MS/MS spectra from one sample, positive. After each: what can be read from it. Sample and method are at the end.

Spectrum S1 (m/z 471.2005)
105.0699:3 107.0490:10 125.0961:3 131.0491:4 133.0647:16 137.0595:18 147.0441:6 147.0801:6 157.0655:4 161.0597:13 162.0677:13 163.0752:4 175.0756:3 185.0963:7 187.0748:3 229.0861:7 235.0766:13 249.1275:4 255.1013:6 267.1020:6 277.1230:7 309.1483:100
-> Best ion formula, uncertain: C26H31O8+. It comes off at 3.7 min.
Peak assignments: 107.0490 C7H7O+ | 133.0647 C9H9O+ | 137.0595 C8H9O2+ | 147.0441 C9H7O2+ | 147.0801 C10H11O+ | 161.0597 C10H9O2+ | 162.0677 C10H10O2+• | 185.0963 C13H13O+ | 229.0861 C14H13O3+ | 255.1013 C16H15O3+ | 267.1020 C17H15O3+ | 277.1230 C19H17O2+ | 309.1483 C20H21O3+

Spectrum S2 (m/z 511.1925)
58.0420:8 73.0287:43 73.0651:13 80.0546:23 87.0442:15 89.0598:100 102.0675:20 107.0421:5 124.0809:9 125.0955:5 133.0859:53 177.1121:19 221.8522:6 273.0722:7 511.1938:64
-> Fragments with one fitting formula: 133.0859 C6H13O3+, 89.0598 C4H9O2+, 87.0442 C4H7O2+, 73.0651 C4H9O+, 73.0287 C3H5O2+. Tentative formulas, best first: C23H31N2O11+ 0.11. It comes off at 3.7 min.

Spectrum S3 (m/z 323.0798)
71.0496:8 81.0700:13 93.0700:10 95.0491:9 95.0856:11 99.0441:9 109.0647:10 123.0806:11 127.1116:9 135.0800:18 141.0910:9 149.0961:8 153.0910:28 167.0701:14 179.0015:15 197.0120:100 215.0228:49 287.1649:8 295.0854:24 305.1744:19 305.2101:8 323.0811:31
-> Reads as metal adduct ion. A better scan would help confirm this. It comes off at 3.7 min.

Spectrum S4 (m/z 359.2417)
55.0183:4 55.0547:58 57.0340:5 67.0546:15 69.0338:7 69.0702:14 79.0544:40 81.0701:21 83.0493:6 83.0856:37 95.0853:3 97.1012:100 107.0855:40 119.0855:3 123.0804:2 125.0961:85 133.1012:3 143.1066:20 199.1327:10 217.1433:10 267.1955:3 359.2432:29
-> Tentative formulas, best first: C19H35O6+ 0.52. If right, neutral C19H34O6, [M+H]+. Assuming C19H35O6+: fragment formulas: 217.1433 C11H21O4+, 199.1327 C11H19O3+, 143.1066 C8H15O2+, 125.0961 C8H13O+, 107.0855 C8H11+, 97.1012 C7H13+, 83.0856 C6H11+, 83.0493 C5H7O+, 81.0701 C6H9+, 79.0544 C6H7+, 69.0702 C5H9+, 69.0338 C4H5O+, 67.0546 C5H7+, 57.0340 C3H5O+, 55.0547 C4H7+, 55.0183 C3H3O+. It comes off at 3.7 min.

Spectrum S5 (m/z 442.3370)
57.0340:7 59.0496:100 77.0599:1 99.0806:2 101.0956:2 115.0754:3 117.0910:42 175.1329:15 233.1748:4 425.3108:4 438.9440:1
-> Likely PPG (7), CC(O)COC(C)COC(C)COC(C)COC(C)COC(C)COC(C)CO (C21H44O8, [M+NH4]+). Likely class: Organooxygen compounds. It comes off at 3.7 min.
Ranked candidates for C21H44O8 [M+NH4]+: 0.86 PPG (7), CC(O)COC(C)COC(C)COC(C)COC(C)COC(C)COC(C)CO | 0.03 CC(O)COCC(C)OCC(C)OCC(C)OCC(C)OCC(C)OCC(C)O | 0.11 something else
Peak assignments: 57.0340 C3H5O+ | 59.0496 C3H7O+ | 117.0910 C6H13O2+ | 175.1329 C9H19O3+

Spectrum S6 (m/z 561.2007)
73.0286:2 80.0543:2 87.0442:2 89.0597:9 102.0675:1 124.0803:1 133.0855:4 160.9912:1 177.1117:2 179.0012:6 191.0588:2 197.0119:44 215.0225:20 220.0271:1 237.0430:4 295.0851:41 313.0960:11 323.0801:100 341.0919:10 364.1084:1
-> Fragments with one fitting formula: 89.0597 C4H9O2+. Tentative formulas, best first: C26H33N4O8S+ 0.11. It comes off at 3.7 min.

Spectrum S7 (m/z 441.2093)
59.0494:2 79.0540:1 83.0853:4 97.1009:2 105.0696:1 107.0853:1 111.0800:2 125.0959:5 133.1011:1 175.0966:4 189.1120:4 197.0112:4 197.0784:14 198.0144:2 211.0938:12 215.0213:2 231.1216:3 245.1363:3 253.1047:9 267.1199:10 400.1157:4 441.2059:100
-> Fragments with one fitting formula: 133.1011 C10H13+, 125.0959 C8H13O+, 111.0800 C7H11O+, 107.0853 C8H11+, 105.0696 C8H9+, 97.1009 C7H13+, 83.0853 C6H11+, 79.0540 C6H7+, 59.0494 C3H7O+. It comes off at 3.8 min.

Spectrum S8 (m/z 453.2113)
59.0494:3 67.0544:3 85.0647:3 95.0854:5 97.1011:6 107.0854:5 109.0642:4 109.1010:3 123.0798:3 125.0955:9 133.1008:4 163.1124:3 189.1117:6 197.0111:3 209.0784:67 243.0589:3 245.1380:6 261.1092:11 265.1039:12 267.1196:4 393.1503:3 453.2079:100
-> Likely formula C21H34O9 ([M+Na]+, ion C21H34NaO9+). It comes off at 3.8 min.
Peak assignments: 67.0544 C5H7+ | 85.0647 C5H9O+ | 95.0854 C7H11+ | 97.1011 C7H13+ | 107.0854 C8H11+ | 109.0642 C7H9O+ | 109.1010 C8H13+ | 123.0798 C8H11O+ | 125.0955 C8H13O+ | 133.1008 C10H13+ | 163.1124 C11H15O+ | 189.1117 C9H17O4+ | 209.0784 C9H14NaO4+ | 245.1380 C12H21O5+ | 261.1092 C13H18NaO4+ | 265.1039 C12H18NaO5+ | 267.1196 C12H20NaO5+ | 453.2079 C21H34NaO9+ (precursor)

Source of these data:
Sample origin: Homo sapiens
MS platform: Q Exactive
Preparation in this study: Dry swabs extracted with ethanol-water or methanol-water, with sulfa drug internal standards; reverse-phase C18 LC-MS on Q Exactive, positive electrospray.
Run details: treatment: bacteriophage therapy with antibiotics; material: nasal cavity swab; method: C18 reverse phase, positive ESI, Q Exactive; time: day 9; extract: ethanol-water (1:1); clinical group: Staphylococcus aureus device infection
Study: Bacteriophage
Keywords: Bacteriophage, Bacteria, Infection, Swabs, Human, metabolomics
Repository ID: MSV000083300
